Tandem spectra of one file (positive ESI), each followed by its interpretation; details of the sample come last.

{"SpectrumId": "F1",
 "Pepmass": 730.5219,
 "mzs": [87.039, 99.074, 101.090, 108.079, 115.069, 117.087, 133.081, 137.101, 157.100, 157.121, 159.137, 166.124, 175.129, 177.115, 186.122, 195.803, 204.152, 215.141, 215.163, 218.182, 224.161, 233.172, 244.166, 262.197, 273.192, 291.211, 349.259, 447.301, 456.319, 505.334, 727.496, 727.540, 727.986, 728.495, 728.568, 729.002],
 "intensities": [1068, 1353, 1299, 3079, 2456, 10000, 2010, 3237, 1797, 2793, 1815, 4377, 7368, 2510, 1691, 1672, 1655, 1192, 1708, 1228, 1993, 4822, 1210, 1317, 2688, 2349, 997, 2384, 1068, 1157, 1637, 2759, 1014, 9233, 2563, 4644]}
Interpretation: Best ion formula, uncertain: C41H74NNaO6P+. This ion alone may not settle the call. Eluted at 361 s.

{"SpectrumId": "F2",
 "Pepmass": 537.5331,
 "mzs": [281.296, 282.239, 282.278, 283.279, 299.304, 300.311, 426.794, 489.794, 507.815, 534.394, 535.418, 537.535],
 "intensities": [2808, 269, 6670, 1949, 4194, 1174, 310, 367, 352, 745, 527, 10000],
 "ion": ["C18H37N2+", "C17H32NO2+", "C18H36NO+", "", "C18H39N2O+", "", "", "", "", "", "", "C34H69N2O2+ precursor"]}
Interpretation: [M+H]+ of C34H68N2O2; a weak lead is N-[2-(hexadecanoylamino)ethyl]hexadecanamide, CCCCCCCCCCCCCCCC(=O)NCCNC(=O)CCCCCCCCCCCCCCC or something close to it. Likely class: Fatty Acyls. This scan alone may not settle the call. Eluted at 362 s.
Candidates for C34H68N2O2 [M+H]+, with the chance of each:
  0.63 N-[2-(hexadecanoylamino)ethyl]hexadecanamide, CCCCCCCCCCCCCCCC(=O)NCCNC(=O)CCCCCCCCCCCCCCC
  0.37 other

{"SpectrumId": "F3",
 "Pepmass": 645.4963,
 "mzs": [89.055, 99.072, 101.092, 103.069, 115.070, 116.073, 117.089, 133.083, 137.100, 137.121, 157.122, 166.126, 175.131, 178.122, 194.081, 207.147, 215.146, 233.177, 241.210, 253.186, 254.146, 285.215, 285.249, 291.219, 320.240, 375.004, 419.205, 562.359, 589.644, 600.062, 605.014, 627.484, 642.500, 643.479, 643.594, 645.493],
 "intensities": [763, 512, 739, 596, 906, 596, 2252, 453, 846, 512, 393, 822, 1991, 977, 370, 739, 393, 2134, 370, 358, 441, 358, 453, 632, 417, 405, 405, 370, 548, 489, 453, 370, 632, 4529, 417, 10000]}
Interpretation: Best ion formula, uncertain: C34H70NaO9+. This ion alone may not settle the call. Eluted at 363 s.

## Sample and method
Sample origin: Homo sapiens
Mass spectrometer: maXis
Sample: clinical group: healthy; material: skin
Title: DrugMetabolism
Keywords: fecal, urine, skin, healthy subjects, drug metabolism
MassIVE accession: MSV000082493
